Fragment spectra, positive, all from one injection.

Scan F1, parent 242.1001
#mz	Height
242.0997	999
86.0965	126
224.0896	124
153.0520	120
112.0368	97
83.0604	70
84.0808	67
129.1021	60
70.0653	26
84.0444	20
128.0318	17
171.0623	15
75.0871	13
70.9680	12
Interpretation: [M+Na]+ of C9H17NO5, probably pantothenic acid, CC(C)(CO)C(O)C(=O)NCCC(=O)O. (p = 0.86). tR 0.5 min.
Candidates for C9H17NO5 [M+Na]+, with the chance of each: pantothenic acid, CC(C)(CO)C(O)C(=O)NCCC(=O)O, p=86%; not listed, p=14%
Assigned peaks: 242.0997: C9H17NNaO5+ (precursor); 224.0896: C9H15NNaO4+ (loss of H2O); 171.0623: C6H12NaO4+ (loss of C3H5NO); 153.0520: C6H10NaO3+ (loss of C3H7NO2); 128.0318: C3H7NNaO3+; 112.0368: C3H7NNaO2+; 86.0965: C5H12N+; 84.0808: C5H10N+; 84.0444: C4H6NO+; 70.0653: C4H8N+

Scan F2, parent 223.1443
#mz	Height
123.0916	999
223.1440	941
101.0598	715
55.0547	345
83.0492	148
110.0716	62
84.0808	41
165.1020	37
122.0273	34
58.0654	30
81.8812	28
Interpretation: Tentative composition C12H19N2O2+. (p = 0.84). tR 0.5 min.
Assigned peaks: 223.1440: C12H19N2O2+ (precursor); 123.0916: C7H11N2+; 101.0598: C5H9O2+; 84.0808: C5H10N+; 83.0492: C5H7O+; 55.0547: C4H7+

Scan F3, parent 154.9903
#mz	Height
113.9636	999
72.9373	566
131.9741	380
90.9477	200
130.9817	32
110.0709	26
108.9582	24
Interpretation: Likely inorganic or metal-containing ion. (p = 0.80). tR 0.5 min.

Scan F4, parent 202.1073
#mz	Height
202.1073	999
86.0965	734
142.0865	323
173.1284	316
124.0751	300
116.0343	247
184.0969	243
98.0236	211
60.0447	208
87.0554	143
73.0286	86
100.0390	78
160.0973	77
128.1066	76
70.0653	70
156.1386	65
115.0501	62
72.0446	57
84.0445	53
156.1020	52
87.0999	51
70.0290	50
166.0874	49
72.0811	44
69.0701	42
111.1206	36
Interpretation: [M+H-H2O]+ of C9H17NO5, probably pantothenic acid, CC(C)(CO)C(O)C(=O)NCCC(=O)O. Class: Organooxygen compounds. A better scan would help confirm this. (p = 0.78). tR 0.6 min.
Candidates for C9H17NO5 [M+H-H2O]+, with the chance of each: pantothenic acid, CC(C)(CO)C(O)C(=O)NCCC(=O)O, p=78%; not listed, p=22%
Assigned peaks: 202.1073: C9H16NO4+ (precursor); 184.0969: C9H14NO3+ (loss of H2O); 160.0973: C7H14NO3+ (loss of C2H2O); 156.1020: C8H14NO2+ (loss of CH2O2); 142.0865: C7H12NO2+ (loss of C2H4O2); 128.1066: C7H14NO+ (loss of C2H2O3); 124.0751: C7H10NO+ (loss of C2H6O3); 116.0343: C4H6NO3+ (loss of C5H10O); 100.0390: C4H6NO2+; 98.0236: C4H4NO2+; 86.0965: C5H12N+; 84.0445: C4H6NO+; 73.0286: C3H5O2+; 72.0811: C4H10N+; 72.0446: C3H6NO+; 70.0653: C4H8N+; 70.0290: C3H4NO+; 69.0701: C5H9+; 60.0447: C2H6NO+

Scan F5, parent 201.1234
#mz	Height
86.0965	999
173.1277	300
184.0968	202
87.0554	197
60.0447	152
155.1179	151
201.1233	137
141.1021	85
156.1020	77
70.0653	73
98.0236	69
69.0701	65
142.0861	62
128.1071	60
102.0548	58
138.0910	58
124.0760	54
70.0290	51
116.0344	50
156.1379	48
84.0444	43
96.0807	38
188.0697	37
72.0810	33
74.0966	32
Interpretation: C9H17N2O3+; most likely C9H16N2O3 as [M+H]+. No structure assigned. (p = 0.85). tR 0.6 min.
Candidates for C9H16N2O3 [M+H]+, with the chance of each: Cyclo-(Ile-Ser), CCC(C)C1NC(=O)C(CO)NC1=O, p=15%; CC(C)CC1N=C(O)C(CO)N=C1O, p=15%; not listed, p=70%
Assigned peaks: 201.1233: C9H17N2O3+ (precursor); 184.0968: C9H14NO3+ (loss of NH3); 173.1277: C8H17N2O2+ (loss of CO); 156.1020: C8H14NO2+ (loss of CH3NO); 155.1179: C8H15N2O+ (loss of CH2O2); 142.0861: C7H12NO2+ (loss of C2H5NO); 141.1021: C7H13N2O+ (loss of C2H4O2); 138.0910: C8H12NO+ (loss of CH5NO2); 128.1071: C7H14NO+ (loss of C2H3NO2); 124.0760: C7H10NO+ (loss of C2H7NO2); 116.0344: C4H6NO3+ (loss of C5H11N); 102.0548: C4H8NO2+ (loss of C5H9NO); 98.0236: C4H4NO2+; 87.0554: C3H7N2O+; 86.0965: C5H12N+; 84.0444: C4H6NO+; 70.0653: C4H8N+; 70.0290: C3H4NO+; 69.0701: C5H9+; 60.0447: C2H6NO+

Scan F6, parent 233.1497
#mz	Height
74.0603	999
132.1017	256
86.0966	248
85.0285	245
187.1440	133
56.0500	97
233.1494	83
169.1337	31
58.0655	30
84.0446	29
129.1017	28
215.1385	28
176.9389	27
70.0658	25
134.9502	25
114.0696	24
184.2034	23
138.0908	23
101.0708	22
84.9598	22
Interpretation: C10H21N2O4+; most likely C10H20N2O4 as [M+H]+. No structure assigned. Class: Carboxylic acids and derivatives. (p = 0.97). tR 0.6 min.
Candidates for C10H20N2O4 [M+H]+, with the chance of each: Threonylleucine, CC(C)CC(NC(=O)C(N)C(C)O)C(=O)O, p=30%; Thr-Ile, CCC(C)C(NC(=O)C(N)C(C)O)C(=O)O, p=10%; not listed, p=60%
Assigned peaks: 233.1494: C10H21N2O4+ (precursor); 187.1440: C9H19N2O2+ (loss of CH2O2); 132.1017: C6H14NO2+; 86.0966: C5H12N+; 85.0285: C4H5O2+; 74.0603: C3H8NO+; 56.0500: C3H6N+

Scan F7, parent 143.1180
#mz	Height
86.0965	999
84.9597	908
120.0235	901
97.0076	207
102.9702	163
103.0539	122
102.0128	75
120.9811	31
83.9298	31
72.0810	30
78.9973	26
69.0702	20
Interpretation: C7H15N2O+; most likely C7H14N2O as [M+H]+. No structure assigned. Much of the strong signal is not assigned to this ion. tR 0.6 min.

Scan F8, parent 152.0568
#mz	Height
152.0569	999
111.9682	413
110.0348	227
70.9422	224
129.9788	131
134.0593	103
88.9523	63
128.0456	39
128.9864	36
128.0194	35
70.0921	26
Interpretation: Ion formula C5H6N5O+; adduct and structure open. tR 0.6 min.

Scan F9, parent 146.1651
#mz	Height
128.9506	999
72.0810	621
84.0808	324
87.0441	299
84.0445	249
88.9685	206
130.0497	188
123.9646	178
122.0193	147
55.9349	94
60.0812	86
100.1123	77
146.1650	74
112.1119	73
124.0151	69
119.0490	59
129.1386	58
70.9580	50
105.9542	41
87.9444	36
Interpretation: Ion formula C7H20N3+; adduct and structure open. Much of the strong signal is not assigned to this ion. tR 0.6 min.

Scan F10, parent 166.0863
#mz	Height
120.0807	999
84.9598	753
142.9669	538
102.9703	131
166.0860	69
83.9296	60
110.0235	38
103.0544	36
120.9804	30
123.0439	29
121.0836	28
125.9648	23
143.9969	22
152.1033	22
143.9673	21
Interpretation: [M+H]+ of C9H11NO2; a weak lead is Phenylalanine, NC(Cc1ccccc1)C(=O)O or something close to it. Much of the strong signal is not assigned to this ion. tR 0.7 min.

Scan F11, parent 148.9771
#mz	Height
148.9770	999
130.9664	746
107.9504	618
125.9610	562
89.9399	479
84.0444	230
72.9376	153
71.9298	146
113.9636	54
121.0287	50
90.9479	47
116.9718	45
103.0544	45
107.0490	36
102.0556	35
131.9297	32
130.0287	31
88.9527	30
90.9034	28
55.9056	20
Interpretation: Likely inorganic or metal-containing ion. (p = 0.80). tR 0.7 min.

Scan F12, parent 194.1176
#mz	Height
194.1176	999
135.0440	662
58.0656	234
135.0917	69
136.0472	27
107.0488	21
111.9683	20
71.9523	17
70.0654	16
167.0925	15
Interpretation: Tentatively (4-carboxyphenyl)methyl-trimethylazanium, C[N+](C)(C)Cc1ccc(C(=O)O)cc1 (C11H16NO2, [M]+). (p = 0.57). tR 0.8 min.
Candidates for C11H16NO2 [M]+, with the chance of each: (4-carboxyphenyl)methyl-trimethylazanium, C[N+](C)(C)Cc1ccc(C(=O)O)cc1, p=57%; (3-carboxyphenyl)methyl-trimethylazanium, C[N+](C)(C)Cc1cccc(C(=O)O)c1, p=6%; not listed, p=37%
Assigned peaks: 194.1176: C11H16NO2+ (precursor); 135.0440: C8H7O2+ (loss of C3H9N); 58.0656: C3H8N+

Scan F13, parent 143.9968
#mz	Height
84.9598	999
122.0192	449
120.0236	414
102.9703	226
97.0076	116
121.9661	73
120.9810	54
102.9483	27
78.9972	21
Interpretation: Likely inorganic or metal-containing ion. A better scan would help confirm this. (p = 0.78). tR 0.9 min.

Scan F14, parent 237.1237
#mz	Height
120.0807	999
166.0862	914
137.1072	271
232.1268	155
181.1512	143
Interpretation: [M+H]+ of C12H16N2O3; a weak lead is Ala-phe, CC(N)C(=O)NC(Cc1ccccc1)C(=O)O or something close to it. (p = 0.52). tR 0.9 min.
Candidates for C12H16N2O3 [M+H]+, with the chance of each: Ala-phe, CC(N)C(=O)NC(Cc1ccccc1)C(=O)O, p=52%; beta-Ala-Phe, NCCC(=O)NC(Cc1ccccc1)C(=O)O, p=5%; not listed, p=43%
Assigned peaks: 166.0862: C9H12NO2+ (loss of C3H5NO); 137.1072: C8H13N2+; 120.0807: C8H10N+

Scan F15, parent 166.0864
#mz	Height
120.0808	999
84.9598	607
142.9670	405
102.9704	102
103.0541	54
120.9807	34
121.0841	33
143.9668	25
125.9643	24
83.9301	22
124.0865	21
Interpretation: [M+H]+ of C9H11NO2; a weak lead is Phenylalanine, NC(Cc1ccccc1)C(=O)O or something close to it. Much of the strong signal is not assigned to this ion. tR 1.0 min.

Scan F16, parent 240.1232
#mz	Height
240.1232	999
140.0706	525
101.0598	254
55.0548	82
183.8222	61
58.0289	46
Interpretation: Tentative composition C12H18NO4+. (p = 0.58). tR 1.0 min.
Assigned peaks: 240.1232: C12H18NO4+ (precursor); 140.0706: C7H10NO2+; 101.0598: C5H9O2+; 58.0289: C2H4NO+; 55.0548: C4H7+

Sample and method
Organism: Rattus
Instrument: Q Exactive
Study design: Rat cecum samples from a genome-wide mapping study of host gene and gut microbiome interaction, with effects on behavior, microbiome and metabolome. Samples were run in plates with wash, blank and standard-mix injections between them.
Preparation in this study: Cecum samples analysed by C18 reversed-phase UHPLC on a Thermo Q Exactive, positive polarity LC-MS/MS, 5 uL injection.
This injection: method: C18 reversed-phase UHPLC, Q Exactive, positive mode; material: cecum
Study: SEED - Rat Cecum
MassIVE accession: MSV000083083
